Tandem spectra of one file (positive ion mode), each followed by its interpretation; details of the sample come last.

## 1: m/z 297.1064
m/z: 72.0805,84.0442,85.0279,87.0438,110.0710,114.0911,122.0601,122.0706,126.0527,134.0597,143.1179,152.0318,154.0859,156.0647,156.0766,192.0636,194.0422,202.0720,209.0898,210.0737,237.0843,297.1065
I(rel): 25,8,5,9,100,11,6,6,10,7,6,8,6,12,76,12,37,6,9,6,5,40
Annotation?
Likely formula C11H18N2O6 ([M+Na]+, ion C11H18N2NaO6+). Likely class: Carboxylic acids and derivatives. This ion alone may not settle the call. Retention time: 1.5 min.
Annotated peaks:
- 297.1065 precursor
- 237.0843 C9H14N2NaO4+ loss of C2H4O2
- 210.0737 C8H13NNaO4+ loss of C3H5NO2
- 209.0898 C8H14N2NaO3+ loss of C3H4O3
- 194.0422 C7H9NNaO4+
- 192.0636 C8H11NNaO3+
- 156.0647 C7H10NO3+
- 154.0859 C8H12NO2+
- 152.0318 C5H7NNaO3+
- 143.1179 C7H15N2O+
- 134.0597 C8H8NO+
- 126.0527 C4H9NNaO2+
- 122.0601 C7H8NO+
- 114.0911 C6H12NO+
- 87.0438 C4H7O2+
- 85.0279 C4H5O2+
- 84.0442 C4H6NO+
- 72.0805 C4H10N+

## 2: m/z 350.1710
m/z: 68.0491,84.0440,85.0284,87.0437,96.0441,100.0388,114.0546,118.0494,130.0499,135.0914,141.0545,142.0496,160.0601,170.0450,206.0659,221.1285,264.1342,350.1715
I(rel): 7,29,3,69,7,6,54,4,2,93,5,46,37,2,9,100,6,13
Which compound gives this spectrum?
Tentative composition C17H24N3O5+. This ion alone may not settle the call. Retention time: 1.5 min.
Annotated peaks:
- 350.1715 precursor
- 264.1342 C13H18N3O3+ loss of C4H6O2
- 221.1285 C12H17N2O2+
- 160.0601 C6H10NO4+
- 142.0496 C6H8NO3+
- 141.0545 C7H9O3+
- 135.0914 C8H11N2+
- 114.0546 C5H8NO2+
- 100.0388 C4H6NO2+
- 96.0441 C5H6NO+
- 87.0437 C4H7O2+
- 84.0440 C4H6NO+
- 68.0491 C4H6N+

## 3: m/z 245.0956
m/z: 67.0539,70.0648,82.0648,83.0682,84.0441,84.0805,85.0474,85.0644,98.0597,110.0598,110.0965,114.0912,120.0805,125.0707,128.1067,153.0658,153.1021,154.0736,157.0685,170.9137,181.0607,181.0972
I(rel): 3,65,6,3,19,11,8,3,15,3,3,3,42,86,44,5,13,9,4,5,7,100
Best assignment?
Tentatively Cyclo(L-Pro-OMet), C[S+]([O-])CCC1NC(=O)C2CCCN2C1=O or a related isomer (C10H16N2O3S, [M+H]+). Retention time: 1.5 min.
Annotated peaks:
- 181.0972 C9H13N2O2+ loss of CH4OS
- 181.0607 C8H9N2O3+ loss of C2H8S
- 153.1021 C8H13N2O+ loss of C2H4O2S
- 153.0658 C7H9N2O2+ loss of C3H8OS
- 128.1067 C7H14NO+
- 125.0707 C6H9N2O+
- 120.0805 C8H10N+
- 98.0597 C5H8NO+
- 84.0805 C5H10N+
- 84.0441 C4H6NO+
- 82.0648 C5H8N+
- 70.0648 C4H8N+
Structure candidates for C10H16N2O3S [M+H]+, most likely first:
- Cyclo(L-Pro-OMet), C[S+]([O-])CCC1NC(=O)C2CCCN2C1=O, p=0.52
- something else, p=0.48

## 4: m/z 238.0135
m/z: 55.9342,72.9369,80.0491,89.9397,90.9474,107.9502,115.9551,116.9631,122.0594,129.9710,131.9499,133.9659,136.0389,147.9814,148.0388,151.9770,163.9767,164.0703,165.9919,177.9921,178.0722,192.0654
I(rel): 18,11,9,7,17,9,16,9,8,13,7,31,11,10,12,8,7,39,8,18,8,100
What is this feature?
Reads as iron adduct ion (FeC6H14O6+). A better scan would help confirm this. Retention time: 1.5 min.

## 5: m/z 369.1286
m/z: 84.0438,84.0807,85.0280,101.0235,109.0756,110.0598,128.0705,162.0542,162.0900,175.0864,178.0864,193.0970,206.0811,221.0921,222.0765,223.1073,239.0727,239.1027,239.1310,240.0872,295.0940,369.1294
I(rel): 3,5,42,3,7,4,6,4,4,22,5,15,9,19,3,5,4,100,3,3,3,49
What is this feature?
Losses from the precursor: C6H8O6 to 193.0970. Fragments with one fitting formula: 128.0705 C6H10NO2+, 109.0756 C6H9N2+, 85.0280 C4H5O2+. Ranked ion formulas (unconfirmed): C16H21N2O8+ 0.25. Retention time: 1.5 min.

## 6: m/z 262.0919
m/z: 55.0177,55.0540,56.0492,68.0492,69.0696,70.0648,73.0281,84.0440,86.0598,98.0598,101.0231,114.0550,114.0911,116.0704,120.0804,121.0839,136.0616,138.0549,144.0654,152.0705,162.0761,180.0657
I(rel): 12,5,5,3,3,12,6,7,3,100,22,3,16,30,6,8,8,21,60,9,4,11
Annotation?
Likely 2-(3-carboxypropanoylamino)hexanedioic acid, O=C(O)CCCC(NC(=O)CCC(=O)O)C(=O)O (C10H15NO7, [M+H]+). Likely class: Carboxylic acids and derivatives. Retention time: 1.5 min.
Annotated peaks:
- 180.0657 C9H10NO3+ loss of CH6O4
- 162.0761 C6H12NO4+ from *NC(CCCC(=O)O)C(=O)O
- 152.0705 C8H10NO2+
- 144.0654 C6H10NO3+
- 138.0549 C7H8NO2+
- 120.0804 C8H10N+
- 116.0704 C5H10NO2+
- 114.0911 C6H12NO+
- 101.0231 C4H5O3+ from *C(=O)CCC(=O)O
- 98.0598 C5H8NO+
- 84.0440 C4H6NO+
- 73.0281 C3H5O2+
- 70.0648 C4H8N+
- 56.0492 C3H6N+
- 55.0540 C4H7+
- 55.0177 C3H3O+
Structure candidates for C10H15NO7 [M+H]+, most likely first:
- 2-(3-carboxypropanoylamino)hexanedioic acid, O=C(O)CCCC(NC(=O)CCC(=O)O)C(=O)O, p=0.74
- something else, p=0.26

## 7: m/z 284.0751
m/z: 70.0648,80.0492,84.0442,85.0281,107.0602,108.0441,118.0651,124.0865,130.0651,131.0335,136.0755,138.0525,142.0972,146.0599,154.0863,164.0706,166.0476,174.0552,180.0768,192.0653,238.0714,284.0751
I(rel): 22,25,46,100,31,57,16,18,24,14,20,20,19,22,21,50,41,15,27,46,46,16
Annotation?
Tentatively 2-(3-carboxypropanoylamino)hexanedioic acid, O=C(O)CCCC(NC(=O)CCC(=O)O)C(=O)O (C10H15NO7, [M+Na]+). This ion alone may not settle the call. Retention time: 1.5 min.
Annotated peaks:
- 284.0751 precursor
- 192.0653 C10H10NO3+ loss of H5NaO4
- 166.0476 C6H9NNaO3+
- 164.0706 C9H10NO2+
- 154.0863 C8H12NO2+
- 146.0599 C9H8NO+
- 138.0525 C5H9NNaO2+
- 136.0755 C8H10NO+
- 131.0335 C5H7O4+
- 130.0651 C9H8N+
- 118.0651 C8H8N+
- 108.0441 C6H6NO+
- 85.0281 C4H5O2+
- 84.0442 C4H6NO+
- 80.0492 C5H6N+
- 70.0648 C4H8N+

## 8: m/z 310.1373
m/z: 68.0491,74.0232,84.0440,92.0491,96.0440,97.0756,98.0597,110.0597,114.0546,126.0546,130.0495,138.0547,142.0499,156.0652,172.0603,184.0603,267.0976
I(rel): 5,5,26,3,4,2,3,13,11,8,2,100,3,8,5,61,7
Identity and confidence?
Likely formula C12H21N3O5 ([M+Na]+, ion C12H21N3NaO5+). A better scan would help confirm this. Retention time: 1.6 min.
Annotated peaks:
- 184.0603 C8H10NO4+
- 172.0603 C7H10NO4+
- 156.0652 C7H10NO3+
- 138.0547 C7H8NO2+
- 126.0546 C6H8NO2+
- 114.0546 C5H8NO2+
- 110.0597 C6H8NO+
- 84.0440 C4H6NO+
- 74.0232 C2H4NO2+
- 68.0491 C4H6N+
Structure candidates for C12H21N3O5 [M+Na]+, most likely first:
- CC(=O)NCCCCC(NC(=O)CNC(C)=O)C(=O)O (in silico), p=0.15
- something else, p=0.85

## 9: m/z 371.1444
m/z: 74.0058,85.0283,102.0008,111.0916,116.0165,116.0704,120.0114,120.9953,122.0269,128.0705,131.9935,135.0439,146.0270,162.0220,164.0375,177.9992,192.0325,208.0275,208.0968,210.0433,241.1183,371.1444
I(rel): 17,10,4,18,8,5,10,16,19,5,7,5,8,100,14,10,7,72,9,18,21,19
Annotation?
Fragments with one fitting formula: 128.0705 C6H10NO2+, 111.0916 C6H11N2+, 85.0283 C4H5O2+. Retention time: 1.6 min.

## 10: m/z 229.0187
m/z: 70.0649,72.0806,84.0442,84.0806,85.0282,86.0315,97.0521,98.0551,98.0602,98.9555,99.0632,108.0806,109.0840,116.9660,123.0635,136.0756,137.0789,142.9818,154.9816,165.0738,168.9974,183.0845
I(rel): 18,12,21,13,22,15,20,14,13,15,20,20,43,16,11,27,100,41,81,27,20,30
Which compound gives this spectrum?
Losses from the precursor: C2H4O2 to 168.9974. Retention time: 1.6 min.

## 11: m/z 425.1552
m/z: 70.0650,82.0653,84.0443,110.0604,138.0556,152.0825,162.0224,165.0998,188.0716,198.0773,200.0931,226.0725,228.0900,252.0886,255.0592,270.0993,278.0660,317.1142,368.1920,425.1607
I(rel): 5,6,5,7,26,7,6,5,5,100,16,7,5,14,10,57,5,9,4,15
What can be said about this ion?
Fragments with one fitting formula: 110.0604 C6H8NO+, 82.0653 C5H8N+, 70.0650 C4H8N+. Retention time: 1.6 min.

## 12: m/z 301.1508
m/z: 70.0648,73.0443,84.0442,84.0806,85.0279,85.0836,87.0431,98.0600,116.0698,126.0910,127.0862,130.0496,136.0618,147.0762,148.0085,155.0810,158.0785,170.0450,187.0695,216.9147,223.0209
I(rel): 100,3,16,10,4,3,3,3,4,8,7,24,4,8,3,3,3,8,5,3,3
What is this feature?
Tentatively Pro-Gly-Gln, NC(=O)CCC(NC(=O)CNC(=O)C1CCCN1)C(=O)O or a related isomer (C12H20N4O5, [M+H]+). Retention time: 1.7 min.
Annotated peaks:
- 170.0450 C7H8NO4+
- 147.0762 C5H11N2O3+
- 130.0496 C5H8NO3+
- 127.0862 C6H11N2O+
- 126.0910 C7H12NO+
- 85.0279 C4H5O2+
- 84.0806 C5H10N+
- 84.0442 C4H6NO+
- 70.0648 C4H8N+
Structure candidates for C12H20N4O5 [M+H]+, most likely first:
- Pro-Gly-Gln, NC(=O)CCC(NC(=O)CNC(=O)C1CCCN1)C(=O)O, p=0.46
- something else, p=0.54

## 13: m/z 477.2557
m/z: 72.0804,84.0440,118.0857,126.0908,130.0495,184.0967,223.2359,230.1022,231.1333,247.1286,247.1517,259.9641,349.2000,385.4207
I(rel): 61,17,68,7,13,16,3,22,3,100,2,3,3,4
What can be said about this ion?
Fragments with one fitting formula: 130.0495 C5H8NO3+, 126.0908 C7H12NO+, 118.0857 C5H12NO2+, 84.0440 C4H6NO+, 72.0804 C4H10N+. Ranked ion formulas (unconfirmed): C20H37N4O9+ 0.18. Retention time: 1.7 min.

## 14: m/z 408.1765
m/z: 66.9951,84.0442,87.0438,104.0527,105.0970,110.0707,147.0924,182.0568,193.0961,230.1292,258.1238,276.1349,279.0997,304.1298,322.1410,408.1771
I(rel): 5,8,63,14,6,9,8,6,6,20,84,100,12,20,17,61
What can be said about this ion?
Losses from the precursor: C5H8O4 to 276.1349. Ranked ion formulas (unconfirmed): C19H26N3O7+ 0.60. If right, neutral C19H25N3O7, [M+H]+. Assuming C19H26N3O7+: fragment formulas: 258.1238 C14H16N3O2+, 230.1292 C13H16N3O+, 193.0961 C10H13N2O2+, 147.0924 C9H11N2+, 110.0707 C5H8N3+, 87.0438 C4H7O2+, 84.0442 C4H6NO+. Retention time: 1.7 min.

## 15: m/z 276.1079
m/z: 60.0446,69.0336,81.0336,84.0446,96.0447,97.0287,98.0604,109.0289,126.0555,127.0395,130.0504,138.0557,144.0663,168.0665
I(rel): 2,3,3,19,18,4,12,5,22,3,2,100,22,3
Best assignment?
Likely N-Acetylmuramic Acid, CC(=O)NC1C(O)OC(CO)C(O)C1OC(C)C(=O)O (C11H19NO8, [M+H-H2O]+). Likely class: Organooxygen compounds. Retention time: 1.7 min.
Annotated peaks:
- 138.0557 C7H8NO2+
- 126.0555 C6H8NO2+
- 109.0289 C6H5O2+
- 98.0604 C5H8NO+
- 97.0287 C5H5O2+
- 96.0447 C5H6NO+
- 84.0446 C4H6NO+
Structure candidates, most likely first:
- N-Acetylmuramic Acid, CC(=O)NC1C(O)OC(CO)C(O)C1OC(C)C(=O)O as [M+H-H2O]+, p=0.76
- CC(O)=NC1C2OCC(O2)C(O)C1OC(C)C(=O)O as [M+H]+, p=0.13
- something else, p=0.11

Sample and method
Sample origin: Amycolatopsis japonicum
Acquired on: Orbitrap ID-X
Preparation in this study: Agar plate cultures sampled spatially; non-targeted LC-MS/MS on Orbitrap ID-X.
Sample: setting: agar plate
Project: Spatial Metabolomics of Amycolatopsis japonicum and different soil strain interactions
